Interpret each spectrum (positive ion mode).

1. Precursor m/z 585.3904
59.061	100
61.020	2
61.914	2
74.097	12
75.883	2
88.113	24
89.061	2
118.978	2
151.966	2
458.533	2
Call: Small ions: 88.113 C5H14N+, 74.097 C4H12N+, 59.061 C2H7N2+. Formula: undetermined. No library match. Retention time: 2.9 min.

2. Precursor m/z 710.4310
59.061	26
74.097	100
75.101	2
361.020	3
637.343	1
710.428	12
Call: Best ion formula, uncertain: C36H66NNaO9P+. Another ion of the same compound would help confirm this. Retention time: 2.4 min.
Annotated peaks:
- 74.097 C4H12N+

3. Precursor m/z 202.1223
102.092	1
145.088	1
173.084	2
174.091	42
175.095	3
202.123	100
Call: Tentatively 6-ethoxy-2,4-dimethylquinoline, CCOc1ccc2nc(C)cc(C)c2c1 (C13H15NO, [M+H]+). Likely class: Quinolines and derivatives. Retention time: 2.1 min.
Annotated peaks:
- 174.091 C11H12NO+ (C2H4 lost)
- 202.123 precursor
Candidates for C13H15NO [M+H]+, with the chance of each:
- 6-ethoxy-2,4-dimethylquinoline, CCOc1ccc2nc(C)cc(C)c2c1 0.67
- other 0.33

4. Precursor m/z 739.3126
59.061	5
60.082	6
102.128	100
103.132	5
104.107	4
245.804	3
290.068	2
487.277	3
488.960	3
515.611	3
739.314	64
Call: Small ions: 102.128 C6H16N+, 60.082 C3H10N+. Ranked ion formulas (unconfirmed): C31H51N2O18+ 0.10. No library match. Retention time: 2.1 min.

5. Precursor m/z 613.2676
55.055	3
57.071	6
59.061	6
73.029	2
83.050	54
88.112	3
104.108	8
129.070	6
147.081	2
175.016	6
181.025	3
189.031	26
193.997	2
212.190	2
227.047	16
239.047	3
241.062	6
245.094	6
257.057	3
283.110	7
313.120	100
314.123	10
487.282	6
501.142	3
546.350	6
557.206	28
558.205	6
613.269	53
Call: Losses from the precursor: C4H8 to 557.206. Small ions: 129.070 C10H9+, 104.108 C5H14NO+, 59.061 C2H7N2+, 57.071 C4H9+. Formula: undetermined. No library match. Retention time: 2.2 min.

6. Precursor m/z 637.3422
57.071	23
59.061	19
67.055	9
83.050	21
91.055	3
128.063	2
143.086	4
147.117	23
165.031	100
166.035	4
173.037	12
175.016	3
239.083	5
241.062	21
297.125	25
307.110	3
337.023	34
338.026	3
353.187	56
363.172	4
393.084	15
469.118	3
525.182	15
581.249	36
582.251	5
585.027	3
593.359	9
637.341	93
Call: Small ions: 147.117 C11H15+, 67.055 C5H7+, 59.061 C2H7N2+, 57.071 C4H9+. Formula: undetermined. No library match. Retention time: 2.4 min.

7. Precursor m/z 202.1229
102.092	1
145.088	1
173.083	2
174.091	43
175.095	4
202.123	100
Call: Tentatively 6-ethoxy-2,4-dimethylquinoline, CCOc1ccc2nc(C)cc(C)c2c1 (C13H15NO, [M+H]+). Retention time: 2.5 min.
Annotated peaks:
- 174.091 C11H12NO+ (C2H4 lost)
- 202.123 precursor
Candidates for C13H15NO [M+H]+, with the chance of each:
- 6-ethoxy-2,4-dimethylquinoline, CCOc1ccc2nc(C)cc(C)c2c1 0.66
- other 0.34

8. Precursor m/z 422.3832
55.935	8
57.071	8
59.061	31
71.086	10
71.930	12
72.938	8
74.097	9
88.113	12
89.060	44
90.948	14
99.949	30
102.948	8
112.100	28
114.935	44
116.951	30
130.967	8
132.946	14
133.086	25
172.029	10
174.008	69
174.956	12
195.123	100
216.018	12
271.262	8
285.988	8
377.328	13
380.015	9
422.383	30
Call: C23H52NO5+; most likely C23H48O5 as [M+NH4]+. No structure assigned. Retention time: 2.0 min.

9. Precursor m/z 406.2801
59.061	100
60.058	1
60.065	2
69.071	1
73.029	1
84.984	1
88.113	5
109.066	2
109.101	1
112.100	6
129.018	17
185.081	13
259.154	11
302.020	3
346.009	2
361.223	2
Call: Best ion formula, uncertain: C20H40NO7+. Some main peaks are unassigned, so the spectrum may be mixed. Retention time: 2.4 min.

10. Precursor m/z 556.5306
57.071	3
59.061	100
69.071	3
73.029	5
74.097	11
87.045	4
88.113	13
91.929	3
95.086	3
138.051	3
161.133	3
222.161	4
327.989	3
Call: Small ions: 88.113 C5H14N+, 74.097 C4H12N+, 59.061 C2H7N2+. Formula: undetermined. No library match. Retention time: 2.4 min.

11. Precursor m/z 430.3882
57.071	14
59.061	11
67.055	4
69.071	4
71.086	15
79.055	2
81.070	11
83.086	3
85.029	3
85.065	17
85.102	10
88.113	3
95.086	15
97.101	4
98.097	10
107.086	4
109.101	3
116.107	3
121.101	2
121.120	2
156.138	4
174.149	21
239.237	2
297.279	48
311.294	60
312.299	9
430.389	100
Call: Best ion formula, uncertain: C25H52NO4+. Retention time: 2.2 min.
Annotated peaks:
- 57.071 C4H9+
- 67.055 C5H7+
- 69.071 C5H9+
- 71.086 C5H11+
- 81.070 C6H9+
- 83.086 C6H11+
- 85.029 C4H5O2+
- 85.065 C5H9O+
- 85.102 C6H13+
- 88.113 C5H14N+
- 95.086 C7H11+
- 97.101 C7H13+
- 98.097 C6H12N+
- 107.086 C8H11+
- 109.101 C8H13+
- 116.107 C6H14NO+
- 121.101 C9H13+
- 156.138 C9H18NO+
- 174.149 C9H20NO2+
- 297.279 C19H37O2+
- 311.294 C20H39O2+
- 430.389 precursor

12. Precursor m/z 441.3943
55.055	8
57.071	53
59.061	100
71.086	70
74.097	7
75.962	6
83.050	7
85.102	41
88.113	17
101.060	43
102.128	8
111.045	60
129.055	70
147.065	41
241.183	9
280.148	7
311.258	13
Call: C27H53O4+; most likely C27H52O4 as [M+H]+. No structure assigned. Likely class: Fatty Acyls. Retention time: 2.7 min.
Annotated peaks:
- 55.055 C4H7+
- 57.071 C4H9+
- 71.086 C5H11+
- 83.050 C5H7O+
- 85.102 C6H13+
- 101.060 C5H9O2+
- 111.045 C6H7O2+
- 129.055 C6H9O3+
- 147.065 C6H11O4+
- 311.258 C19H35O3+
Candidates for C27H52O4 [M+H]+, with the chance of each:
- CCCCCCCCCCCCCOC(=O)CCCCC(=O)OCCCCCCCC (in silico) 0.14
- other 0.86

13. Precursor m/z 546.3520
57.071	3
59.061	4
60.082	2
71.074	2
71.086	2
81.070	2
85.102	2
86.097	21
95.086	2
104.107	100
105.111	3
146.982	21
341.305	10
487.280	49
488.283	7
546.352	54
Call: C26H54NNaO7P+; most likely C26H54NO7P as [M+Na]+. No structure assigned. Likely class: Glycerophospholipids. Retention time: 2.1 min.
Annotated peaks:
- 86.097 C5H12N+
- 104.107 C5H14NO+
- 146.982 C2H5NaO4P+
- 341.305 C21H41O3+
- 487.280 C23H45NaO7P+ (C3H9N lost)
- 546.352 precursor

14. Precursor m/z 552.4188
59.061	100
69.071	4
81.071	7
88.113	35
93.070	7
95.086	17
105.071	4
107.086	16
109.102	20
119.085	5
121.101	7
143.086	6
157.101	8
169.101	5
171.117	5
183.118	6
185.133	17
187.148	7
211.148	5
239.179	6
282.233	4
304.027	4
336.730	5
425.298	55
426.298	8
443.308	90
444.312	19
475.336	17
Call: Small ions: 157.101 C12H13+, 143.086 C11H11+, 121.101 C9H13+, 109.102 C8H13+, 107.086 C8H11+, 95.086 C7H11+, 93.070 C7H9+, 88.113 C5H14N+, 81.071 C6H9+, 59.061 C2H7N2+. Formula: undetermined. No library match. Retention time: 2.7 min.

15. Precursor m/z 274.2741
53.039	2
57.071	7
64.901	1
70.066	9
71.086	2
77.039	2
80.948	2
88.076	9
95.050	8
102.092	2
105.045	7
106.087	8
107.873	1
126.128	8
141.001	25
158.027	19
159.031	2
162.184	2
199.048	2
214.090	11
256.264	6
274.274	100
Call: Ion formula C16H36NO2+; adduct and structure open. Retention time: 2.9 min.

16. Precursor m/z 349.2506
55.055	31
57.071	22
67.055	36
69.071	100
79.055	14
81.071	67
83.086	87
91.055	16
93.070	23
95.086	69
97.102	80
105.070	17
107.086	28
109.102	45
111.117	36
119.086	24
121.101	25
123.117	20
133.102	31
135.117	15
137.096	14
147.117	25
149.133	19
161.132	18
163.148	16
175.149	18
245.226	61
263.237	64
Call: C19H38ClO3+; most likely C19H37ClO3 as [M+H]+. No structure assigned. Another ion of the same compound would help confirm this. Retention time: 2.4 min.
Annotated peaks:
- 55.055 C4H7+
- 57.071 C4H9+
- 67.055 C5H7+
- 69.071 C5H9+
- 79.055 C6H7+
- 81.071 C6H9+
- 83.086 C6H11+
- 91.055 C7H7+
- 93.070 C7H9+
- 95.086 C7H11+
- 97.102 C7H13+
- 105.070 C8H9+
- 107.086 C8H11+
- 109.102 C8H13+
- 111.117 C8H15+
- 119.086 C9H11+
- 121.101 C9H13+
- 123.117 C9H15+
- 133.102 C10H13+
- 135.117 C10H15+
- 137.096 C9H13O+
- 147.117 C11H15+
- 149.133 C11H17+
- 161.132 C12H17+
- 163.148 C12H19+
- 175.149 C13H19+
- 245.226 C18H29+
- 263.237 C18H31O+ (CH7ClO2 lost)

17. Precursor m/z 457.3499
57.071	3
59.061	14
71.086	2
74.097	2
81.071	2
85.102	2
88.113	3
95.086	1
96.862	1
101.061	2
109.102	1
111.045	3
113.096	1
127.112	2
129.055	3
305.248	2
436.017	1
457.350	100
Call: Small ions: 109.102 C8H13+, 101.061 C5H9O2+, 95.086 C7H11+, 88.113 C5H14N+, 85.102 C6H13+, 81.071 C6H9+, 74.097 C4H12N+, 71.086 C5H11+, 59.061 C2H7N2+, 57.071 C4H9+. Formula: undetermined. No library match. Retention time: 2.2 min.

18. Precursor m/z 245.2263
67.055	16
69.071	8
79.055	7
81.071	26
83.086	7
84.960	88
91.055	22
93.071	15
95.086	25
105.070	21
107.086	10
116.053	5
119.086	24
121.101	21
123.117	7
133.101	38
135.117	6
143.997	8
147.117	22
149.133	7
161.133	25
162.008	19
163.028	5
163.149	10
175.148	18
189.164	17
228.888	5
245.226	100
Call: Ion formula C18H29+; adduct and structure open. Retention time: 2.4 min.
Annotated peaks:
- 67.055 C5H7+
- 69.071 C5H9+
- 79.055 C6H7+
- 81.071 C6H9+
- 83.086 C6H11+
- 91.055 C7H7+
- 93.071 C7H9+
- 95.086 C7H11+
- 105.070 C8H9+
- 107.086 C8H11+
- 119.086 C9H11+
- 121.101 C9H13+
- 123.117 C9H15+
- 133.101 C10H13+
- 135.117 C10H15+
- 147.117 C11H15+ (C7H14 lost)
- 149.133 C11H17+ (C7H12 lost)
- 161.133 C12H17+ (C6H12 lost)
- 163.149 C12H19+ (C6H10 lost)
- 175.148 C13H19+ (C5H10 lost)
- 189.164 C14H21+ (C4H8 lost)
- 245.226 precursor
Candidates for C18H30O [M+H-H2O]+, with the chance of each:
- octadeca-7,9,12,15-tetraen-6-ol, CCC=CCC=CCC=CC=CC(O)CCCCC 0.44
- octadeca-3,6,10,12-tetraen-9-ol, CCC=CCC=CCC(O)C=CC=CCCCCC 0.06
- octadeca-4,6,9,12-tetraen-3-ol, CCCCCC=CCC=CCC=CC=CC(O)CC 0.04
- other 0.46

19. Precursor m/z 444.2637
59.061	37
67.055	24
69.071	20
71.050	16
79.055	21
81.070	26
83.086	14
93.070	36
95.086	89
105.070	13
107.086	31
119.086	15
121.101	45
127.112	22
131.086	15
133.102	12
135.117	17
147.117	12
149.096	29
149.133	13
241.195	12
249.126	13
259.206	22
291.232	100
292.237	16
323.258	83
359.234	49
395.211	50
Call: Small ions: 149.133 C11H17+, 147.117 C11H15+, 135.117 C10H15+, 133.102 C10H13+, 131.086 C10H11+, 121.101 C9H13+, 119.086 C9H11+, 107.086 C8H11+, 105.070 C8H9+, 95.086 C7H11+, 93.070 C7H9+, 83.086 C6H11+, 81.070 C6H9+, 79.055 C6H7+, 71.050 C4H7O+, 69.071 C5H9+, 67.055 C5H7+, 59.061 C2H7N2+. Formula: undetermined. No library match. Retention time: 2.2 min.

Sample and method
Sample origin: Homo sapiens
Extract: chloroform/methanol (2:1)
Material: plasma
Project: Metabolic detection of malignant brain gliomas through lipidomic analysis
Tags: Malignant brain gliomas, Lipidomics
